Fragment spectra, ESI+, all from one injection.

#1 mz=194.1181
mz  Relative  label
194.1177  999  C11H16NO2+ precursor
72.0810  555  C4H10N+
135.0442  486  C8H7O2+
86.0965  349  C5H12N+
175.1190  244
70.0654  203  C4H8N+
58.0656  157  C3H8N+
84.0808  124  C5H10N+
110.0712  106
129.1023  97
120.0822  73
69.0702  71  C5H9+
158.0927  64
55.0548  62  C4H7+
Ion formula C11H16NO2+; adduct and structure open. A better scan would help confirm this. (p = 0.94). Elutes at 86 s.
Ranked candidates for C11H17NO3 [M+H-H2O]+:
  isoproterenol, CC(C)NCC(O)c1ccc(O)c(O)c1 0.16
  none of these 0.84

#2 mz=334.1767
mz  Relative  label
86.0965  999  C5H12N+
217.1366  785  C10H21N2OS+
70.0654  697  C4H8N+
104.0528  385  C4H10NS+
72.0810  343  C4H10N+
172.1155  340  C9H18NS+
120.0808  325  C8H10N+
169.1336  250  C9H17N2O+
245.1311  241  C11H21N2O2S+
130.0862  211  C6H12NO2+
84.0808  189  C5H10N+
187.1080  185  C8H15N2O3+
74.0602  175  C3H8NO+
129.1038  168
C14H28N3O4S+; most likely C14H27N3O4S as [M+H]+. No structure assigned. (p = 0.77). Elutes at 92 s.

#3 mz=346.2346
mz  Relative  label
86.0964  999  C5H12N+
72.0810  366  C4H10N+
199.1806  365  C11H23N2O+
229.1179  195  C10H17N2O4+
201.1235  166  C9H17N2O3+
227.1752  141  C12H23N2O2+
70.0654  71  C4H8N+
102.0549  64  C4H8NO2+
87.0997  63
183.1129  62  C9H15N2O2+
200.1841  58
215.1388  55  C10H19N2O3+
Tentatively Leu-Thr-Ile, CCC(C)C(NC(=O)C(NC(=O)C(N)CC(C)C)C(C)O)C(=O)O or a related isomer (C16H31N3O5, [M+H]+). Class: Polypeptides. (p = 0.51). Elutes at 89 s.

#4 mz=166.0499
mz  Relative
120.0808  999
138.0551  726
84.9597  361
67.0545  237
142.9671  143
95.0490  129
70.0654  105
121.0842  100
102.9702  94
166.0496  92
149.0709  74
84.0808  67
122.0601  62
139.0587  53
Ion formula probably C8H8NO3+. The call may need more than this one scan. Much of the strong signal is not assigned to this ion. Elutes at 90 s.

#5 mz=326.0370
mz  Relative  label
326.0369  999  C11H12N5O3S2+ precursor
308.0259  647  C11H10N5O2S2+
233.0363  469
70.0654  468  C4H8N+
261.0307  395  C10H7N5O2S+•
110.0713  314  C5H8N3+
86.0964  241
213.1233  232
260.0231  193  C10H6N5O2S+
246.0438  169  C10H8N5OS+
232.0285  137  C9H6N5OS+
309.0295  130
295.0186  110  C10H9N5O2S2+•
72.0810  104
[M+H]+ of C11H11N5O3S2, probably Urothion, CSc1c(C(O)CO)sc2nc3nc(N)[nH]c(=O)c3nc12. (p = 0.76). Elutes at 88 s.
Ranked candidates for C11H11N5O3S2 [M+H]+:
  Urothion, CSc1c(C(O)CO)sc2nc3nc(N)[nH]c(=O)c3nc12 0.76
  none of these 0.24

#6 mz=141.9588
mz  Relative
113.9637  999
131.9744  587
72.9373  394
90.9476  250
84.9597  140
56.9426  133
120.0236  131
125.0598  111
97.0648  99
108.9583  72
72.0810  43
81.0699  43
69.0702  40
Reads as inorganic or metal-containing ion. (p = 0.80). Elutes at 88 s.

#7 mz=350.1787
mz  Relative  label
120.0808  999  C8H10N+
350.1805  848  C15H28NO8+ precursor
166.0862  341  C9H12NO2+
141.0660  277
159.0763  264
72.0810  243  C4H10N+
86.0964  205  C5H12N+
136.0758  205  C8H10NO+
187.0714  200
143.1179  178
70.0653  155  C4H8N+
235.1071  147
84.0444  107  C4H6NO+
290.1592  96  C13H24NO6+
Ion formula probably C15H28NO8+. A better scan would help confirm this. (p = 0.76). Elutes at 83 s.

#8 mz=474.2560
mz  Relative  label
86.0964  999  C5H12N+
72.0810  520  C4H10N+
70.0653  302  C4H8N+
229.1180  194  C10H17N2O4+
215.1388  153  C10H19N2O3+
84.0444  138  C4H6NO+
102.0549  124  C4H8NO2+
201.1232  107  C9H17N2O3+
229.1579  104  C16H21O+
183.1129  97  C9H15N2O2+
243.1329  86  C11H19N2O4+
129.1022  85  C6H13N2O+
118.0862  84  C5H12NO2+
228.1337  81  C10H18N3O3+
C20H36N5O8+; most likely C20H35N5O8 as [M+H]+. No structure assigned. A better scan would help confirm this. (p = 0.85). Elutes at 92 s.

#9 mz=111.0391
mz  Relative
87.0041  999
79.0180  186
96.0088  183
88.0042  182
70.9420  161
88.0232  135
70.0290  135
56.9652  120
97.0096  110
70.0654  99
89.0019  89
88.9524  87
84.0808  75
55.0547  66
Formula: undetermined. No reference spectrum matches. Elutes at 84 s.

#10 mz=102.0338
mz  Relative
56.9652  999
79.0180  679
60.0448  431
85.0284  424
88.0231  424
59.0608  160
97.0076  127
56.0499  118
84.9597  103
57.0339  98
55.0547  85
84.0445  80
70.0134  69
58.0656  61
Formula: undetermined. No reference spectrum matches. Elutes at 87 s.

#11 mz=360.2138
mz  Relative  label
86.0964  999  C5H12N+
199.1806  335  C11H23N2O+
200.1278  236  C10H18NO3+
307.1640  154  C16H23N2O4+
72.0810  127  C4H10N+
227.1752  118  C12H23N2O2+
70.0653  105  C4H8N+
325.1750  101  C16H25N2O5+
116.0706  69  C5H10NO2+
84.0444  64  C4H6NO+
129.1022  64  C6H13N2O+
164.1068  63  C10H14NO+
87.0996  59
247.1285  59  C10H19N2O5+
Tentatively Leu-Leu-Asp, CC(C)CC(N)C(=O)NC(CC(C)C)C(=O)NC(CC(=O)O)C(=O)O or a related isomer (C16H29N3O6, [M+H]+). (p = 0.51). Elutes at 89 s.
Ranked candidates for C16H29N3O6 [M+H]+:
  Leu-Leu-Asp, CC(C)CC(N)C(=O)NC(CC(C)C)C(=O)NC(CC(=O)O)C(=O)O 0.30
  Leu-Ile-Asp, CCC(C)C(NC(=O)C(N)CC(C)C)C(=O)NC(CC(=O)O)C(=O)O 0.07
  Ile-Leu-Asp, CCC(C)C(N)C(=O)NC(CC(C)C)C(=O)NC(CC(=O)O)C(=O)O 0.05
  Ile-Ile-Asp, CCC(C)C(N)C(=O)NC(C(=O)NC(CC(=O)O)C(=O)O)C(C)CC 0.05
  none of these 0.53

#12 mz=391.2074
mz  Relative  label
307.1640  999  C16H23N2O4+
355.1859  928  C17H27N2O6+
230.1383  893  C11H20NO4+
149.0233  406  C8H5O3+
116.0706  384  C5H10NO2+
86.0964  313  C5H12N+
164.1069  259  C10H14NO+
373.1965  251  C17H29N2O7+
356.1891  235
308.1673  234
229.1543  226  C11H21N2O3+
309.1795  203  C16H25N2O4+
212.1280  174  C11H18NO3+
231.1419  133
C17H31N2O8+; most likely C17H30N2O8 as [M+H]+. No structure assigned. Class: Carboxylic acids and derivatives. A better scan would help confirm this. (p = 0.91). Elutes at 91 s.
Ranked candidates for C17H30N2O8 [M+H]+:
  CC(C)CC(NCC(=O)C(O)C(O)C(O)CO)C(=O)N1CCCC1C(=O)O (in silico) 0.13
  none of these 0.87

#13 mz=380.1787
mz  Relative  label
120.0808  999  C8H10N+
72.0810  497  C4H10N+
219.1491  324  C13H19N2O+
189.0871  249  C7H13N2O4+
217.0817  214  C8H13N2O5+
74.0602  189  C3H8NO+
173.1285  169  C8H17N2O2+
166.0862  168  C9H12NO2+
86.0964  160  C5H12N+
171.0764  147  C7H11N2O3+
70.0653  141  C4H8N+
247.1439  116  C14H19N2O2+
136.0757  110  C8H10NO+
237.1235  99  C12H17N2O3+
Likely Val-Phe-Asp, CC(C)C(N)C(=O)NC(Cc1ccccc1)C(=O)NC(CC(=O)O)C(=O)O or a close isomer (C18H25N3O6, [M+H]+). Class: Polypeptides. (p = 0.70). Elutes at 84 s.
Ranked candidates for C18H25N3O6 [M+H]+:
  Val-Phe-Asp, CC(C)C(N)C(=O)NC(Cc1ccccc1)C(=O)NC(CC(=O)O)C(=O)O 0.70
  none of these 0.30

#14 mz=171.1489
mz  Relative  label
171.1491  999  C9H19N2O+ precursor
89.0709  841  C3H9N2O+
86.0965  569  C5H12N+
84.0808  534  C5H10N+
148.9770  525
72.0446  494  C3H6NO+
110.0714  436
70.0653  409  C4H8N+
150.0143  333
126.0914  306  C7H12NO+
72.0809  289  C4H10N+
130.9666  228
116.0706  184
129.1022  174  C6H13N2O+
C9H19N2O+; most likely C9H18N2O as [M+H]+. No structure assigned. (p = 0.81). Elutes at 85 s.

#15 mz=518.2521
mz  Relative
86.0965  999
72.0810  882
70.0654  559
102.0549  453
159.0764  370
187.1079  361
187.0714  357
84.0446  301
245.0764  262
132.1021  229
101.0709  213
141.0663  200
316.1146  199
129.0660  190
By mass alone: 102.0549 C4H8NO2+, 101.0709 C4H9N2O+, 86.0965 C5H12N+, 84.0446 C4H6NO+, 72.0810 C4H10N+, 70.0654 C4H8N+. Often a marker: 86.0965 (leucine or isoleucine immonium), 84.0446 (glutamate or glutamine fragment), 70.0654 (proline immonium); isomers are possible. Formula: undetermined. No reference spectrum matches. Elutes at 85 s.

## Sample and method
Organism: Mus musculus
MS platform: Q-Exactive
Preparation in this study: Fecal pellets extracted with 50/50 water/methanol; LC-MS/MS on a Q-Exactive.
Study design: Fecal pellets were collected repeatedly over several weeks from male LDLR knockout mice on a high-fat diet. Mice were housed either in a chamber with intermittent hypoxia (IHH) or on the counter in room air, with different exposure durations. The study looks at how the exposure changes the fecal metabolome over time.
Treatment: room air control
Setting: On counter
Genotype: LDLR knockout
Medium: high-fat diet
Dose: 8 weeks
Extract: 50/50 water/methanol
Cage: 3
Time: collection 9
Latitude and longitude as deposited: 32.84 N, 117.26 W
Material: feces
Title: Mouse Fecal Metabolites
